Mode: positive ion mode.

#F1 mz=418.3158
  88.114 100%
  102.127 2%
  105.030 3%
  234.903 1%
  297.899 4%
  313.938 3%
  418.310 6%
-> Ion formula probably C22H44NO6+. This ion alone may not settle the call. Much of the strong signal is not assigned to this ion. RT 13.3 min.

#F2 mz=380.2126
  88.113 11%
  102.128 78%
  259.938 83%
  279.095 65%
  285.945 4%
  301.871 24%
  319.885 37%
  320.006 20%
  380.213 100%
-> By mass alone: 102.128 C6H16N+, 88.113 C5H14N+. RT 13.4 min.

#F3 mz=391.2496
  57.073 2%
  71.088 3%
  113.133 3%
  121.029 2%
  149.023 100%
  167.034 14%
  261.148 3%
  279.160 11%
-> Formula candidates: C23H35O5+ 0.17. RT 14.1 min.

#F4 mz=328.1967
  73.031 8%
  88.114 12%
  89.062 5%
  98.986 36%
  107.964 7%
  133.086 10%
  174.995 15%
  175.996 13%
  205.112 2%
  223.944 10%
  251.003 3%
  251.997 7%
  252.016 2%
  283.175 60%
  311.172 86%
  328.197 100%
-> Precursor loses NH3 to 311.172, CH3NO to 283.175. RT 14.3 min.

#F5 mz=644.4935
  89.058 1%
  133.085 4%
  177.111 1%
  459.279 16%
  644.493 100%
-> Ion formula probably C32H70NO11+. RT 14.6 min.
Chance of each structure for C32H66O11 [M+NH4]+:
- CCCCCCCCCCCCOCCOCCOCCOCCOCCOCCOCCOCCOCCOCCO, p=27%
- CC(C)CC(C)CC(CC(C)C)OCCOCCOCCOCCOCCOCCOCCOCCOCCOCCO, p=4%
- CCCCCCCCCCC(C)OCCOCCOCCOCCOCCOCCOCCOCCOCCOCCO (in silico), p=3%
- something else, p=66%
Peaks:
- m/z 133.085 C6H13O3+
- m/z 177.111 C8H17O4+
- m/z 459.279 C20H43O11+
- m/z 644.493 precursor

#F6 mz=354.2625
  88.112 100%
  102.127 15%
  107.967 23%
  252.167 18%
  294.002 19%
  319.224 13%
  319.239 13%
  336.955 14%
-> Formula candidates: C20H36NO4+ 0.15. By mass alone: 102.127 C6H16N+, 88.112 C5H14N+. RT 14.8 min.

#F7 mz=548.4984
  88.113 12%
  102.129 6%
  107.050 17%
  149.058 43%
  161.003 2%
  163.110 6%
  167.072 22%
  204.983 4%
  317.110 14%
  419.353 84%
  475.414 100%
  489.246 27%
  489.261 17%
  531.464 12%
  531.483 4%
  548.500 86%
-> Likely Irganox 1076, CCCCCCCCCCCCCCCCCCOC(=O)CCc1cc(C(C)(C)C)c(O)c(C(C)(C)C)c1 or a close isomer (C35H62O3, [M+NH4]+). Class: Fatty Acyls. RT 14.8 min.
Chance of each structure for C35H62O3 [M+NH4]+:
- Irganox 1076, CCCCCCCCCCCCCCCCCCOC(=O)CCc1cc(C(C)(C)C)c(O)c(C(C)(C)C)c1, p=37%
- octadecyl 3-(2,3-ditert-butyl-4-hydroxyphenyl)propanoate, CCCCCCCCCCCCCCCCCCOC(=O)CCc1ccc(O)c(C(C)(C)C)c1C(C)(C)C, p=3%
- something else, p=60%
Peaks:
- m/z 107.050 C7H7O+
- m/z 167.072 C9H11O3+
- m/z 419.353 C27H47O3+
- m/z 475.414 C31H55O3+ loss of C4H11N
- m/z 548.500 precursor

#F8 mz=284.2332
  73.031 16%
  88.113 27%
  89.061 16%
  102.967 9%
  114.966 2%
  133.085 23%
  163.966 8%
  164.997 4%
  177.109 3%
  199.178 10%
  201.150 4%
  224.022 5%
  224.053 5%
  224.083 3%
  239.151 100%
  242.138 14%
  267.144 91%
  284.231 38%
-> By mass alone: 89.061 C4H9O2+, 88.113 C5H14N+. Possible markers: 89.061 (polyethylene glycol unit). RT 15.1 min.

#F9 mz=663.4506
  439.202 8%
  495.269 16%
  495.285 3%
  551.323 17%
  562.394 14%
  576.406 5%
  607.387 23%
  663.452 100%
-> Ion formula probably C42H64O4P+. The call may need more than this one scan. RT 15.3 min.
Chance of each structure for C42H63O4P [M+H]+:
- Tris(2,4-di-tert-butylphenyl)phosphate, CC(C)(C)c1ccc(OP(=O)(Oc2ccc(C(C)(C)C)cc2C(C)(C)C)Oc2ccc(C(C)(C)C)cc2C(C)(C)C)c(C(C)(C)C)c1, p=28%
- tris(3,5-ditert-butylphenyl) phosphate, CC(C)(C)c1cc(OP(=O)(Oc2cc(C(C)(C)C)cc(C(C)(C)C)c2)Oc2cc(C(C)(C)C)cc(C(C)(C)C)c2)cc(C(C)(C)C)c1, p=4%
- tris(2,4-dibutylphenyl) phosphate, CCCCc1ccc(OP(=O)(Oc2ccc(CCCC)cc2CCCC)Oc2ccc(CCCC)cc2CCCC)c(CCCC)c1, p=3%
- tris(2,6-ditert-butylphenyl) phosphate, CC(C)(C)c1cccc(C(C)(C)C)c1OP(=O)(Oc1c(C(C)(C)C)cccc1C(C)(C)C)Oc1c(C(C)(C)C)cccc1C(C)(C)C, p=3%
- tris[3,5-di(butan-2-yl)phenyl] phosphate, CCC(C)c1cc(OP(=O)(Oc2cc(C(C)CC)cc(C(C)CC)c2)Oc2cc(C(C)CC)cc(C(C)CC)c2)cc(C(C)CC)c1, p=3%
- something else, p=59%
Peaks:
- m/z 439.202 C26H32O4P+
- m/z 495.269 C30H40O4P+
- m/z 607.387 C38H56O4P+ loss of C4H8
- m/z 663.452 precursor

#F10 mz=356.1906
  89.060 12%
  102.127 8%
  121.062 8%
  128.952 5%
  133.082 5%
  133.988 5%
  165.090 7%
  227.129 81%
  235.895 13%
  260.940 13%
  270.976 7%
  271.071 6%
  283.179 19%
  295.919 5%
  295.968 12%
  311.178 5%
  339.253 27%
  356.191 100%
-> By mass alone: 102.127 C6H16N+, 89.060 C4H9O2+. Possible markers: 89.060 (polyethylene glycol unit). RT 15.3 min.

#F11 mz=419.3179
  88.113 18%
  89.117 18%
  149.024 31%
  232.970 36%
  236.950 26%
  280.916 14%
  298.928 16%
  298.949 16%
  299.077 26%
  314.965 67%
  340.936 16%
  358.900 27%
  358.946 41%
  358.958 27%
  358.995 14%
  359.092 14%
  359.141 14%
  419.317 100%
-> Ion formula probably C26H43O4+. The call may need more than this one scan. RT 15.3 min.

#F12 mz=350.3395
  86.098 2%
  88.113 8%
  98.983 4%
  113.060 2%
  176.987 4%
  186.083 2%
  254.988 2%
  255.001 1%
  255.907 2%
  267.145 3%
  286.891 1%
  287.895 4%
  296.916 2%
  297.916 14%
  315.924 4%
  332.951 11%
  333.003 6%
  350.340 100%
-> By mass alone: 88.113 C5H14N+, 86.098 C5H12N+. RT 16.0 min.

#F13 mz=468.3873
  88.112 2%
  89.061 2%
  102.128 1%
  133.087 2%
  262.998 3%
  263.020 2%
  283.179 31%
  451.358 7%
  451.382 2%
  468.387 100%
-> Ion formula probably C24H54NO7+. The call may need more than this one scan. RT 16.4 min.

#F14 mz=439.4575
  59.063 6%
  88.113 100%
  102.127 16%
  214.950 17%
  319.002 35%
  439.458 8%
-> By mass alone: 102.127 C6H16N+, 88.113 C5H14N+. RT 17.4 min.

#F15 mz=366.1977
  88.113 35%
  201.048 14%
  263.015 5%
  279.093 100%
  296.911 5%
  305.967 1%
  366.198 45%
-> Formula candidates: C24H29ClN+ 0.22; C22H28N3S+ 0.08. By mass alone: 88.113 C5H14N+. RT 17.7 min.

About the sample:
Study design: Study of how chronic exercise training and an acute exercise session affect metabolic risk factors and adipose tissue in overweight adults. Adipose tissue was sampled before and one hour after a 1 h exercise session. Pooled plasma, lipid standards and experiment pools serve as controls.
Sample: method: QTOF positive mode; run type: standard; material: lipid standards
Data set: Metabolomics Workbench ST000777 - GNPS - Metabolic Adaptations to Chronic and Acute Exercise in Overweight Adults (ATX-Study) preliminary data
